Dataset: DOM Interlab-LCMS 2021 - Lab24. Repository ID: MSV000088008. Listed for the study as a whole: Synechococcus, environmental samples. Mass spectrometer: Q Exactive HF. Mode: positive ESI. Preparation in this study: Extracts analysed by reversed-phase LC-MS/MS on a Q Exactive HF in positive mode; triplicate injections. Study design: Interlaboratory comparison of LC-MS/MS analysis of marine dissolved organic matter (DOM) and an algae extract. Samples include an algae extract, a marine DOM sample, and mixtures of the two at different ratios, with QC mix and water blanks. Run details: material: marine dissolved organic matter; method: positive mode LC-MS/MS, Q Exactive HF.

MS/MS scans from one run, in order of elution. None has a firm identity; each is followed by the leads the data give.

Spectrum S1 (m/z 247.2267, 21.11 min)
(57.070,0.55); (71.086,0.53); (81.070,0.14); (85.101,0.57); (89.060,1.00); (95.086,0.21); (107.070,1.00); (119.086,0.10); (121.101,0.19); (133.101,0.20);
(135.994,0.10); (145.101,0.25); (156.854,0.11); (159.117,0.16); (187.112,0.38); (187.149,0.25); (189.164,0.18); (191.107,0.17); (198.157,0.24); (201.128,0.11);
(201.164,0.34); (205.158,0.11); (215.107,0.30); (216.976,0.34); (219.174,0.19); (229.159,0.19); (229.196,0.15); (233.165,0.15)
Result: C14H31O3+; most likely C14H30O3 as [M+H]+. No structure assigned. Confidence 0.79.
Candidates for C14H30O3 [M+H]+, with the chance of each: 2-(2-decoxyethoxy)ethanol, CCCCCCCCCCOCCOCCO 0.45 | 2-[2-(7-methylnonoxy)ethoxy]ethanol, CCC(C)CCCCCCOCCOCCO 0.05 | 2-[2-(8-methylnonoxy)ethoxy]ethanol, CC(C)CCCCCCCOCCOCCO 0.05 | not listed 0.45
Peak formulas, by exact mass: m/z 121.101 C9H13+ | m/z 107.070 C4H11O3+ | m/z 95.086 C7H11+ | m/z 85.101 C6H13+ | m/z 81.070 C6H9+ | m/z 71.086 C5H11+ | m/z 57.070 C4H9+

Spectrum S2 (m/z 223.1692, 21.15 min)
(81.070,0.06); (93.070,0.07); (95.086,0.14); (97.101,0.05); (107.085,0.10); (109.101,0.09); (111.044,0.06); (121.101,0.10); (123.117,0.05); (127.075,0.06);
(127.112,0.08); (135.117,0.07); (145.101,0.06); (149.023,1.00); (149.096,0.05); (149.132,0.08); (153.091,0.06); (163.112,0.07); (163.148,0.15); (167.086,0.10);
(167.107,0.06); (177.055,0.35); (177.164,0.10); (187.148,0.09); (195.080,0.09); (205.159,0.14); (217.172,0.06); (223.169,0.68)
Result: The ion is C14H23O2+. Some main peaks are unassigned, so the spectrum may be mixed.

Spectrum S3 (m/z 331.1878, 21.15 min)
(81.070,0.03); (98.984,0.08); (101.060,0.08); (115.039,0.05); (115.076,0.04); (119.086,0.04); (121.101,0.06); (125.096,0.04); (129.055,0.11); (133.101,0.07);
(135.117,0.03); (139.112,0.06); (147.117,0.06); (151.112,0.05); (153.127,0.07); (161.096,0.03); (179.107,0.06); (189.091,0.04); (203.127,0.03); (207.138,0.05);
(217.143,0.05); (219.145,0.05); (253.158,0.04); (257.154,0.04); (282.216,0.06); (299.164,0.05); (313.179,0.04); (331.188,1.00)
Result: C18H28NaO4+; most likely C18H28O4 as [M+Na]+. No structure assigned. Another ion of the same compound would help confirm this. Confidence 0.77.
Peak formulas, by exact mass: m/z 331.188 precursor | m/z 257.154 C17H21O2+ (CH7NaO2 lost) | m/z 253.158 C18H21O+ (H7NaO3 lost) | m/z 217.143 C11H21O4+ | m/z 207.138 C13H19O2+ | m/z 203.127 C10H19O4+ | m/z 189.091 C12H13O2+ | m/z 179.107 C11H15O2+ | m/z 161.096 C11H13O+ | m/z 153.127 C10H17O+ | m/z 151.112 C10H15O+ | m/z 147.117 C11H15+ | m/z 139.112 C9H15O+ | m/z 135.117 C10H15+ | m/z 133.101 C10H13+ | m/z 129.055 C6H9O3+ | m/z 125.096 C8H13O+ | m/z 121.101 C9H13+ | m/z 119.086 C9H11+ | m/z 115.076 C6H11O2+ | m/z 115.039 C5H7O3+ | m/z 101.060 C5H9O2+ | m/z 81.070 C6H9+

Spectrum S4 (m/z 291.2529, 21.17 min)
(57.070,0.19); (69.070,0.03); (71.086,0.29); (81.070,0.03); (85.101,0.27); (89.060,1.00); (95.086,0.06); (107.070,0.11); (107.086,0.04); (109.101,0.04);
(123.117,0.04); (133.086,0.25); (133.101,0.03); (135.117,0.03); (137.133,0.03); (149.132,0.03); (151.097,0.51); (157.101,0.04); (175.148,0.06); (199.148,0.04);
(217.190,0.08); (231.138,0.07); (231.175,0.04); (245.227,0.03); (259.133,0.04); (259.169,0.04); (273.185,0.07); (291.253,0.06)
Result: [M+H]+ of C16H34O4; a weak lead is 2-[2-(2-decoxyethoxy)ethoxy]ethanol, CCCCCCCCCCOCCOCCOCCO or something close to it. Class: Organooxygen compounds. Confidence 0.69.
Candidates for C16H34O4 [M+H]+, with the chance of each: 2-[2-(2-decoxyethoxy)ethoxy]ethanol, CCCCCCCCCCOCCOCCOCCO 0.69 | not listed 0.31
Peak formulas, by exact mass: m/z 291.253 precursor | m/z 175.148 C13H19+ | m/z 151.097 C6H15O4+ | m/z 109.101 C8H13+ | m/z 107.086 C8H11+ | m/z 107.070 C4H11O3+ | m/z 95.086 C7H11+ | m/z 85.101 C6H13+ | m/z 71.086 C5H11+ | m/z 57.070 C4H9+

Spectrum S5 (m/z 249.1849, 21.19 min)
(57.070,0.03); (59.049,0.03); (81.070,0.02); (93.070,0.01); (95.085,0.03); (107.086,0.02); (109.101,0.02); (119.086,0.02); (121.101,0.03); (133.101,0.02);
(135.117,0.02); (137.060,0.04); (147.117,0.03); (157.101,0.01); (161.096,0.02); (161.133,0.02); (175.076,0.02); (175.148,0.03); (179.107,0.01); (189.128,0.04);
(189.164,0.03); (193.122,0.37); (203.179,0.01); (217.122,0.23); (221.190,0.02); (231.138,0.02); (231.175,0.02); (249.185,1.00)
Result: C16H25O2+; most likely C16H24O2 as [M+H]+. No structure assigned. Confidence 0.81.
Peak formulas, by exact mass: m/z 249.185 precursor | m/z 231.175 C16H23O+ (H2O lost) | m/z 221.190 C15H25O+ (CO lost) | m/z 193.122 C12H17O2+ (C4H8 lost) | m/z 189.164 C14H21+ (C2H4O2 lost) | m/z 189.128 C13H17O+ (C3H8O lost) | m/z 175.148 C13H19+ (C3H6O2 lost) | m/z 161.133 C12H17+ (C4H8O2 lost) | m/z 161.096 C11H13O+ (C5H12O lost) | m/z 147.117 C11H15+ | m/z 137.060 C8H9O2+ | m/z 135.117 C10H15+ | m/z 133.101 C10H13+ | m/z 121.101 C9H13+ | m/z 119.086 C9H11+ | m/z 109.101 C8H13+ | m/z 107.086 C8H11+ | m/z 95.085 C7H11+ | m/z 81.070 C6H9+ | m/z 59.049 C3H7O+ | m/z 57.070 C4H9+

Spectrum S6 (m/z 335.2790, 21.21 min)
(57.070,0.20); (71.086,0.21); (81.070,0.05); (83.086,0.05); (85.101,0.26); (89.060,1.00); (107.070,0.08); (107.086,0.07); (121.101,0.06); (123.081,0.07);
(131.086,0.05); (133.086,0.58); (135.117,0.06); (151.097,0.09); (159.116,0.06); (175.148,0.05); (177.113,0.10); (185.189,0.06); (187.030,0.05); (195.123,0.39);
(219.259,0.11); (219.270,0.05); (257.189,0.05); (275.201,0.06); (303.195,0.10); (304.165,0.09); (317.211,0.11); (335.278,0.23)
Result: [M+H]+ of C18H38O5; a weak lead is 2-[2-[2-(2-decoxyethoxy)ethoxy]ethoxy]ethanol, CCCCCCCCCCOCCOCCOCCOCCO or something close to it. Confidence 0.66.
Candidates for C18H38O5 [M+H]+, with the chance of each: 2-[2-[2-(2-decoxyethoxy)ethoxy]ethoxy]ethanol, CCCCCCCCCCOCCOCCOCCOCCO 0.66 | not listed 0.34
Peak formulas, by exact mass: m/z 335.278 precursor | m/z 195.123 C8H19O5+ | m/z 185.189 C12H25O+ | m/z 175.148 C13H19+ | m/z 159.116 C12H15+ | m/z 151.097 C6H15O4+ | m/z 135.117 C10H15+ | m/z 131.086 C10H11+ | m/z 123.081 C8H11O+ | m/z 121.101 C9H13+ | m/z 107.086 C8H11+ | m/z 107.070 C4H11O3+ | m/z 85.101 C6H13+ | m/z 83.086 C6H11+ | m/z 81.070 C6H9+ | m/z 71.086 C5H11+ | m/z 57.070 C4H9+

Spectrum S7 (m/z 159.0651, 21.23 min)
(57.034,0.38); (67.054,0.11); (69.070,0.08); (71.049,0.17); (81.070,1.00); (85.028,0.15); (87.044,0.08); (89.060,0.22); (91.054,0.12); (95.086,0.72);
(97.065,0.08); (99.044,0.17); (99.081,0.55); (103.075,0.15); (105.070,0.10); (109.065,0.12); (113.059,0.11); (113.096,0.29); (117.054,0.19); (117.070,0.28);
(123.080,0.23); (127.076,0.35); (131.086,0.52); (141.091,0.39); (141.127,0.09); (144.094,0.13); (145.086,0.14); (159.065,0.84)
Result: C7H11O4+; most likely C7H10O4 as [M+H]+. No structure assigned.

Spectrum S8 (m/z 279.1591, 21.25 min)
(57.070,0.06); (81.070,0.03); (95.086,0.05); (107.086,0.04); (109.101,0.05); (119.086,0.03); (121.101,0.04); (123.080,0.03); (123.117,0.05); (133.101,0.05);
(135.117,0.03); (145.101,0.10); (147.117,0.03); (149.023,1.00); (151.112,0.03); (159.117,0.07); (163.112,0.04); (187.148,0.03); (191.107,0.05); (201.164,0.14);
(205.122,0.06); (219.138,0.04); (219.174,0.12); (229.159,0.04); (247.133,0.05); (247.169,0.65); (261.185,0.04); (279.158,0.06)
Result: [M+H]+ of C16H22O4; a weak lead is Butyl isobutyl phthalate, CCCCOC(=O)c1ccccc1C(=O)OCC(C)C or something close to it. Confidence 0.52.
Candidates for C16H22O4 [M+H]+, with the chance of each: Dibutyl phthalate, CCCCOC(=O)c1ccccc1C(=O)OCCCC 0.30 | Diisobutyl phthalate, CC(C)COC(=O)c1ccccc1C(=O)OCC(C)C 0.09 | Dibutyl terephthalate, CCCCOC(=O)c1ccc(C(=O)OCCCC)cc1 0.05 | Butyl isobutyl phthalate, CCCCOC(=O)c1ccccc1C(=O)OCC(C)C 0.04 | not listed 0.52
Peak formulas, by exact mass: m/z 279.158 precursor | m/z 247.133 C15H19O3+ (CH4O lost) | m/z 205.122 C13H17O2+ (C3H6O2 lost) | m/z 201.164 C15H21+ (CH2O4 lost) | m/z 191.107 C12H15O2+ (C4H8O2 lost) | m/z 159.117 C12H15+ | m/z 149.023 C8H5O3+ | m/z 145.101 C11H13+ | m/z 133.101 C10H13+ | m/z 123.117 C9H15+ | m/z 121.101 C9H13+ | m/z 109.101 C8H13+ | m/z 95.086 C7H11+ | m/z 57.070 C4H9+
